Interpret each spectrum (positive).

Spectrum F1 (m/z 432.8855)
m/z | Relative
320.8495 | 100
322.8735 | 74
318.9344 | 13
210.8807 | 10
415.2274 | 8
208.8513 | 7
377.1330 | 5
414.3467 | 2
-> Reads as inorganic or metal-containing ion. (p = 0.80). RT = 1693 s

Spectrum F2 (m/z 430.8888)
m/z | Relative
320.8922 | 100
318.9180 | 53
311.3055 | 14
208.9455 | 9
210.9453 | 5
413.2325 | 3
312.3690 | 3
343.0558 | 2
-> Reads as inorganic or metal-containing ion. A better scan would help confirm this. (p = 0.78). RT = 1689 s

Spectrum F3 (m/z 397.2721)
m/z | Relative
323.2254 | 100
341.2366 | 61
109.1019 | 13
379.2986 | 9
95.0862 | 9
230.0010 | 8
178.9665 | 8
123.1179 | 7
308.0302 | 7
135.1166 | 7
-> Small ions: 135.1166 C10H15+, 109.1019 C8H13+, 95.0862 C7H11+. RT = 1707 s

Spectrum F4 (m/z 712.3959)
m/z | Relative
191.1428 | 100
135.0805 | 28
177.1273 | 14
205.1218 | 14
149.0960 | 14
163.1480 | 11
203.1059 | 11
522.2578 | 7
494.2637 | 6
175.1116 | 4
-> Small ions: 163.1480 C12H19+, 149.0960 C10H13O+, 135.0805 C9H11O+. RT = 1683 s

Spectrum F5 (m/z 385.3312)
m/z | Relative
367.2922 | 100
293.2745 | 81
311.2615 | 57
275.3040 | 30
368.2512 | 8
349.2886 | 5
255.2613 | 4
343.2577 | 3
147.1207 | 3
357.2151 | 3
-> The ion is C23H45O4+. A better scan would help confirm this. Much of the strong signal is not assigned to this ion. RT = 1755 s

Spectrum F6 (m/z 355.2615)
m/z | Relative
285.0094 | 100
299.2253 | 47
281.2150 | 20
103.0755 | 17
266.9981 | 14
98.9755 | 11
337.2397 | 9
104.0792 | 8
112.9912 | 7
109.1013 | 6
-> Small ions: 109.1013 C8H13+, 103.0755 C5H11O2+. RT = 1602 s

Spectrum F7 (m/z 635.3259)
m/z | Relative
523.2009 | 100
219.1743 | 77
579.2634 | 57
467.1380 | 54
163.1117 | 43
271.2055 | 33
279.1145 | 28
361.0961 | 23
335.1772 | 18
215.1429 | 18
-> Candidate ion formulas, none certain: C34H53O7P2+ (100% of fragment height). Neutral losses: C4H8 to 579.2634. Small ions: 163.1117 C11H15O+. RT = 1610 s

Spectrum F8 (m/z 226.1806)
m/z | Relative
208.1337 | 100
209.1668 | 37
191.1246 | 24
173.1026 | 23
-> Tentative composition C13H24NO2+. A better scan would help confirm this. Much of the strong signal is not assigned to this ion. RT = 1552 s

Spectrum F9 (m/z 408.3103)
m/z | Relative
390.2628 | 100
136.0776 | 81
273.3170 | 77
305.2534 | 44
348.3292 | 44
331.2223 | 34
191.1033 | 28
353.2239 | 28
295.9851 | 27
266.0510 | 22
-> Tentative composition C24H42NO4+. A better scan would help confirm this. RT = 1554 s

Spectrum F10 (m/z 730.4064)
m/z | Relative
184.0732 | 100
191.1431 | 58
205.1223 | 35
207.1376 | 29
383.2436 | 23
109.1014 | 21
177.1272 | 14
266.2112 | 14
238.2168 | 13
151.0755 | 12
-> Small ions: 109.1014 C8H13+. RT = 1680 s

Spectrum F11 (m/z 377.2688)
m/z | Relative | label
149.0232 | 100 | C8H5O3+
321.0281 | 37 | 
375.2210 | 16 | 
133.0851 | 15 | 
149.1317 | 13 | C11H17+
109.1017 | 13 | C8H13+
152.9992 | 11 | 
345.9865 | 11 | 
241.8011 | 10 | 
125.0497 | 10 | 
-> Tentative composition C23H37O4+. A better scan would help confirm this. (p = 0.83). RT = 1614 s

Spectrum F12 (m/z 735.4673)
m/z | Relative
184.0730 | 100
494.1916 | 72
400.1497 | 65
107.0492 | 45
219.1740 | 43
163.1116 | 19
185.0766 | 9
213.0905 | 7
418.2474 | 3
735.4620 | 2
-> Small ions: 163.1116 C11H15O+, 107.0492 C7H7O+. RT = 1595 s

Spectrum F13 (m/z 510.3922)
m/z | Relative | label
104.1070 | 100 | C5H14NO+
510.3905 | 40 | C26H57NO6P+ precursor
184.0730 | 18 | C5H15NO4P+
124.9998 | 3 | 
-> Likely the lipid LPC O-18:0 (C26H56NO6P, [M+H]+). (p = 0.75). RT = 1579 s

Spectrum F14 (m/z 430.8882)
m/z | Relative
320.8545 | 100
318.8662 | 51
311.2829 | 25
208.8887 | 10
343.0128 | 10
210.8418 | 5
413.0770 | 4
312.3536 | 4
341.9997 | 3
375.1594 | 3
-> Reads as inorganic or metal-containing ion. A better scan would help confirm this. (p = 0.78). RT = 1618 s

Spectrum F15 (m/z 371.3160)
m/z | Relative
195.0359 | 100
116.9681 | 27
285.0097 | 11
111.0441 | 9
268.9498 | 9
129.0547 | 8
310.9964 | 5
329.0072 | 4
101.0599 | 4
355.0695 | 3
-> The ion is C22H43O4+. Much of the strong signal is not assigned to this ion. RT = 1735 s

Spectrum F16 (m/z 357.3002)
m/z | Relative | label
115.0390 | 100 | C5H7O3+
287.0079 | 24 | 
316.8572 | 14 | 
285.0070 | 9 | 
265.2524 | 7 | C18H33O+ loss of C3H8O3
133.0493 | 6 | C5H9O4+
268.9976 | 6 | 
95.0864 | 6 | C7H11+
288.0118 | 5 | 
109.1010 | 5 | C8H13+
-> C21H41O4+; most likely C21H40O4 as [M+H]+. No structure assigned. A better scan would help confirm this. (p = 0.83). RT = 1603 s.
Possible structures for C21H40O4 [M+H]+ (probability): 5-hexadecoxy-5-oxopentanoic acid, CCCCCCCCCCCCCCCCOC(=O)CCCC(=O)O (10%); bis(2-ethylhexyl) pentanedioate, CCCCC(CC)COC(=O)CCCC(=O)OCC(CC)CCCC (6%); something else (84%)

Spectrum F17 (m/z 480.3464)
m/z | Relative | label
308.3311 | 100 | C21H42N+
326.3419 | 42 | C21H44NO+
480.3448 | 27 | C24H51NO6P+ precursor
462.3342 | 20 | C24H49NO5P+ loss of H2O
406.3080 | 11 | C21H45NO4P+ loss of C3H6O2
155.0105 | 4 | C3H8O5P+
339.2889 | 4 | 
104.1072 | 2 | 
-> Likely the lipid LPE O-19:1 (C24H50NO6P, [M+H]+). (p = 0.87). RT = 1657 s

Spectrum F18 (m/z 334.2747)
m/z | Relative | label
317.2837 | 100 | 
109.1014 | 40 | C8H13+
123.1166 | 37 | C9H15+
95.0857 | 34 | C7H11+
135.1171 | 19 | C10H15+
121.1015 | 18 | C9H13+
137.1327 | 14 | C10H17+
149.1319 | 11 | C11H17+
151.1480 | 11 | C11H19+
299.2761 | 11 | 
-> Tentative composition C21H36NO2+. (p = 0.76). RT = 1561 s

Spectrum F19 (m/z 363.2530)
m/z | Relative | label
149.0231 | 100 | C8H5O3+
345.3271 | 23 | 
313.2893 | 7 | 
213.0800 | 7 | 
123.1172 | 6 | C9H15+
135.1165 | 5 | C10H15+
269.1493 | 5 | 
95.0861 | 5 | C7H11+
307.1137 | 5 | 
346.2999 | 5 | 
-> Tentative composition C22H35O4+. A better scan would help confirm this. (p = 0.74). RT = 1623 s

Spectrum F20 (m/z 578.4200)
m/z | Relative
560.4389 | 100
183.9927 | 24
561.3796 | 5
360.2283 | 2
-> The ion is C30H61NO7P+. A better scan would help confirm this. Much of the strong signal is not assigned to this ion. RT = 1657 s

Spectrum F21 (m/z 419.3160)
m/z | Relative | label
149.0232 | 100 | C8H5O3+
163.1229 | 43 | 
360.8382 | 33 | 
117.0701 | 14 | C9H9+
302.8547 | 7 | 
353.3288 | 7 | 
139.1031 | 7 | 
215.0934 | 6 | 
147.9295 | 6 | 
279.9782 | 6 | 
-> Tentative composition C26H43O4+. (p = 0.67). RT = 1733 s

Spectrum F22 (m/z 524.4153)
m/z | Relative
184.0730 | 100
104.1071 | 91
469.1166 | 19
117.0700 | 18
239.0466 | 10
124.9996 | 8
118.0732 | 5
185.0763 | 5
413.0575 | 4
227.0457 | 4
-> Small ions: 117.0700 C9H9+, 104.1071 C5H14NO+. Possible markers: 104.1071 (choline). RT = 1621 s

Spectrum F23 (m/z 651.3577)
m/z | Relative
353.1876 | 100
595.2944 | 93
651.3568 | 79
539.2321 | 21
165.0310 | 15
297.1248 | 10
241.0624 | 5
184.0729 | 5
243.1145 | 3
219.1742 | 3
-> Candidate ion formulas, none certain: C35H57O7P2+ (97% of fragment height); C29H56NaO14+ (100% of fragment height). Neutral losses: C4H8 to 595.2944. RT = 1611 s

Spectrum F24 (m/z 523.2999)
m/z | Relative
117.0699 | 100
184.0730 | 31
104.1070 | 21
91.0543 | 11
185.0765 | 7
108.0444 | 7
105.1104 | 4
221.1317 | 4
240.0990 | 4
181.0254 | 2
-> Candidate ion formulas, none certain: C25H44N2NaO8+ (88% of fragment height). Small ions: 117.0699 C9H9+, 108.0444 C6H6NO+, 104.1070 C5H14NO+, 91.0543 C7H7+. Possible markers: 104.1070 (choline). RT = 1626 s

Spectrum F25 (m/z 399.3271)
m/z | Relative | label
399.3257 | 100 | C27H43O2+ precursor
199.0728 | 38 | 
353.3202 | 28 | C26H41+ loss of CH2O2
381.3152 | 15 | C27H41O+ loss of H2O
299.1616 | 15 | 
111.0442 | 8 | C6H7O2+
129.0547 | 7 | 
193.1221 | 6 | C12H17O2+
143.0105 | 5 | 
287.2006 | 5 | C19H27O2+
-> Tentative composition C27H43O2+. (p = 0.76). RT = 1640 s

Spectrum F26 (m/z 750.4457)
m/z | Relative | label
532.2841 | 100 | C34H39NNaO3+
314.0528 | 44 | C16H9N3NaO3+
533.2639 | 15 | 
370.1510 | 15 | 
588.3612 | 7 | 
731.6775 | 4 | 
315.0757 | 4 | 
185.1033 | 3 | 
184.0017 | 2 | 
241.1765 | 2 | 
-> C44H61N3NaO6+; most likely C44H61N3O6 as [M+Na]+. No structure assigned. A better scan would help confirm this. (p = 0.80). RT = 1751 s.
Possible structures for C44H61N3O6 [M+Na]+ (probability): CC(C)(C)c1cc(Cn2c(=O)n(Cc3cc(C(C)(C)C)c(O)c(C(C)(C)C)c3)c(=O)n(Cc3cc(C(C)(C)C)c(O)c(C(C)(C)C)c3)c2=O)ccc1O (17%); something else (83%)

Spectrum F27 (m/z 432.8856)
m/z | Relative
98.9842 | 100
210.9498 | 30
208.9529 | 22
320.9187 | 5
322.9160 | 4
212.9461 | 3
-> Reads as inorganic or metal-containing ion. (p = 0.80). RT = 1627 s

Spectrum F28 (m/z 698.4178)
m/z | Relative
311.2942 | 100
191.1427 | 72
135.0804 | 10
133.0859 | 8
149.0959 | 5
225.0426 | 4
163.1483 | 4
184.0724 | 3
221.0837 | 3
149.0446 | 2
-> Small ions: 149.0959 C10H13O+, 135.0804 C9H11O+, 133.0859 C6H13O3+. RT = 1599 s

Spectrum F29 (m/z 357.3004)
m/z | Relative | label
115.0391 | 100 | C5H7O3+
287.0063 | 25 | 
316.8569 | 11 | 
133.0496 | 8 | C5H9O4+
267.9670 | 7 | 
285.0098 | 4 | 
339.2650 | 4 | 
288.0070 | 4 | 
192.8631 | 4 | 
174.0257 | 3 | 
-> Tentative composition C21H41O4+. A better scan would help confirm this. (p = 0.81). RT = 1728 s

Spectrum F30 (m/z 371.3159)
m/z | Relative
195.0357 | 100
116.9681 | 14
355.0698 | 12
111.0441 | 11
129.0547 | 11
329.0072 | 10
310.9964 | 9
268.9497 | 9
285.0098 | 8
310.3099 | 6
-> The ion is C22H43O4+. Much of the strong signal is not assigned to this ion. RT = 1569 s

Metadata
Organism or sample type: Homo sapiens
Instrument: LTQ Orbitrap Velos
This injection: treatment: mock infection; material: cultured lung cells, lipid extract; extract: MPLEx chloroform/methanol, organic phase (lipids); method: lipidomics LC-MS/MS, positive mode, C18 column, LTQ Orbitrap Velos; strain: Calu-3; time: 36 h
Data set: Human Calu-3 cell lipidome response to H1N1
Tags: omics, lipidomics, H7N9
